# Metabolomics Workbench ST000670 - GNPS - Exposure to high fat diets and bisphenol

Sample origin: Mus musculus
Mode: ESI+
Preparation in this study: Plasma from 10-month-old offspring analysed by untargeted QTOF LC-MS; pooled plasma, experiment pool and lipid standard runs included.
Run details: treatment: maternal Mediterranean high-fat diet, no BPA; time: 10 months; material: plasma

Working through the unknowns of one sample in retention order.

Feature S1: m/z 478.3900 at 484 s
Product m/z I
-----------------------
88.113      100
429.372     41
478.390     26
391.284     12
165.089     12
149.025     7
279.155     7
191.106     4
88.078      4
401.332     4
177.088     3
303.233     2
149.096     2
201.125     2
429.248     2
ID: Tentative composition C29H52NO4+. A better scan would help confirm this.
Peak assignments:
  88.113: C5H14N+
  149.025: C8H5O3+
  391.284: C24H39O4+ (C5H13N lost)
  478.390: C29H52NO4+ precursor

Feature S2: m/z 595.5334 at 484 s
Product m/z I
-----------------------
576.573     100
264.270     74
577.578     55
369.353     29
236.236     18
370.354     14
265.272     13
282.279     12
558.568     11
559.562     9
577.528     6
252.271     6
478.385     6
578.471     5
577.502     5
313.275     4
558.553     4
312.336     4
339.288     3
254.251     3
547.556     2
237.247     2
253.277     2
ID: Tentative composition C37H71O5+. A better scan would help confirm this. Much of the strong signal is not assigned to this ion.

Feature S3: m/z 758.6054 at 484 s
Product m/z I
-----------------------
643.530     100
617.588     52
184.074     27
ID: Tentative composition C43H85NO7P+. A better scan would help confirm this.

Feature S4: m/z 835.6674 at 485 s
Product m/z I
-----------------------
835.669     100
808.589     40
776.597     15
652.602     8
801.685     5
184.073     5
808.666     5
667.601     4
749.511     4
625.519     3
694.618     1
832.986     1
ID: Ion formula C47H93N2NaO6P+; adduct and structure open. A better scan would help confirm this.

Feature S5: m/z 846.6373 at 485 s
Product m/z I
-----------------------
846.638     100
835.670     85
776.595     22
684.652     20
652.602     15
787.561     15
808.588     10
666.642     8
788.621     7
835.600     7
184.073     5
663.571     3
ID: Tentative composition C48H90NNaO7P+.

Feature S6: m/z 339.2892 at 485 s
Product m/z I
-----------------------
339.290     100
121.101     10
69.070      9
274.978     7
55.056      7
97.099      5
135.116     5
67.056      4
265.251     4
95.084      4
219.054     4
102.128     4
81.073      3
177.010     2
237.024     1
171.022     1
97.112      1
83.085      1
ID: Ion formula C21H39O3+; adduct and structure open. Possibly formed in the source.

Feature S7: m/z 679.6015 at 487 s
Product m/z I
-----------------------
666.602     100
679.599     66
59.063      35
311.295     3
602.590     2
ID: Reads as inorganic or metal-containing ion. A better scan would help confirm this.

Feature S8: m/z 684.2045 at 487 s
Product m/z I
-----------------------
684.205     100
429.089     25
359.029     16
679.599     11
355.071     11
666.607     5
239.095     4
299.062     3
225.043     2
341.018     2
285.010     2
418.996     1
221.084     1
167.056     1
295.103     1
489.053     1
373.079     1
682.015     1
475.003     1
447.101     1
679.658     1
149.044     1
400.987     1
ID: Reads as siloxane background ion.

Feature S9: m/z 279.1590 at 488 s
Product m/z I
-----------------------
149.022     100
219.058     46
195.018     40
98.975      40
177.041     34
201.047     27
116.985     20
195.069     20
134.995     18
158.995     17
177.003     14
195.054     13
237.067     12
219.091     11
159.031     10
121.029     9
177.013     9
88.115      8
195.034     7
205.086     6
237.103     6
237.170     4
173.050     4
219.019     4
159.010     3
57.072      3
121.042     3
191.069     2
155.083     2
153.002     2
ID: Ion formula C16H23O4+; adduct and structure open. Possibly formed in the source. Much of the strong signal is not assigned to this ion.

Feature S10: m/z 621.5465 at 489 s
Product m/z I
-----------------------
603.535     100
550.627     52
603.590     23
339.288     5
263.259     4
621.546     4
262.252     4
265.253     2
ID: Tentative composition C39H73O5+.
Peak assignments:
  339.288: C21H39O3+
  603.535: C39H71O4+ (H2O lost)
  621.546: C39H73O5+ precursor

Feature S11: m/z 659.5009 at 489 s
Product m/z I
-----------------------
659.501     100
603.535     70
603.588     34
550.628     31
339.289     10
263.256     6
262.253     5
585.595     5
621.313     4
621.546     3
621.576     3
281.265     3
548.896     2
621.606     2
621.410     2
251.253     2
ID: Tentative composition C39H72KO5+.
Peak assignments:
  339.289: C21H39O3+
  603.535: C39H71O4+ (HKO lost)
  659.501: C39H72KO5+ precursor

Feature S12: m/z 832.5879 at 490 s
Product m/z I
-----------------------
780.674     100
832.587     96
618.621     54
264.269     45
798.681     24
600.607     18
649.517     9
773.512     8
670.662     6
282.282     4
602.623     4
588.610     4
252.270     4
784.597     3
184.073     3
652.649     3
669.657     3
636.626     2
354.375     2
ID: Tentative composition C46H84NNaO8P+. A better scan would help confirm this.

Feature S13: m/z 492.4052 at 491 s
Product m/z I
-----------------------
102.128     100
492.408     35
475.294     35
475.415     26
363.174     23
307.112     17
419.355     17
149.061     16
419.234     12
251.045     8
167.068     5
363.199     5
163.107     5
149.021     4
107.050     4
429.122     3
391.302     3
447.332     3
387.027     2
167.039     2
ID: Low-mass fragments fit 163.107 C6H15N2O3+, 102.128 C6H16N+.

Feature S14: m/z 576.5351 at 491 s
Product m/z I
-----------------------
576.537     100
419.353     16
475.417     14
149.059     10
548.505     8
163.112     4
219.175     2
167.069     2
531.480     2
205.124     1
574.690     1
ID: Tentative composition C37H70NO3+.
Peak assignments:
  149.059: C9H9O2+
  163.112: C11H15O+
  167.069: C9H11O3+
  205.124: C13H17O2+
  219.175: C15H23O+
  419.353: C27H47O3+ (C10H23N lost)
  475.417: C31H55O3+ (C6H15N lost)
  531.480: C35H63O3+ (C2H7N lost)
  548.505: C35H66NO3+ (C2H4 lost)
  576.537: C37H70NO3+ precursor

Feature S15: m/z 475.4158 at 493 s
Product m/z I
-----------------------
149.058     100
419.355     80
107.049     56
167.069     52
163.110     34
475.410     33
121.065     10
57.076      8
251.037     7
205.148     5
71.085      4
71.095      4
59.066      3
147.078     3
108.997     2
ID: Ion formula C31H55O3+; adduct and structure open. A better scan would help confirm this.

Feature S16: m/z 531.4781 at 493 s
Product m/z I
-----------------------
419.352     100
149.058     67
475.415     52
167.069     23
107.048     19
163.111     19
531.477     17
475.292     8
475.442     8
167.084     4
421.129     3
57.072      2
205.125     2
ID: Tentatively Irganox 1076, CCCCCCCCCCCCCCCCCCOC(=O)CCc1cc(C(C)(C)C)c(O)c(C(C)(C)C)c1 or a related isomer (C35H62O3, [M+H]+). Likely class: Fatty Acyls. A better scan would help confirm this.
Chance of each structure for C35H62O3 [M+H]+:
  Irganox 1076, CCCCCCCCCCCCCCCCCCOC(=O)CCc1cc(C(C)(C)C)c(O)c(C(C)(C)C)c1, p=0.56
  octadecyl 3-(2,6-ditert-butyl-4-hydroxyphenyl)propanoate, CCCCCCCCCCCCCCCCCCOC(=O)CCc1c(C(C)(C)C)cc(O)cc1C(C)(C)C, p=0.04
  CC(C)CCCCCCCCCCCCCCCOC(=O)CCc1cc(C(C)(C)C)c(O)c(C(C)(C)C)c1, p=0.03
  none of these, p=0.37
Peak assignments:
  107.048: C7H7O+
  163.111: C11H15O+
  419.352: C27H47O3+ (C8H16 lost)
  475.415: C31H55O3+ (C4H8 lost)
  531.477: C35H63O3+ precursor
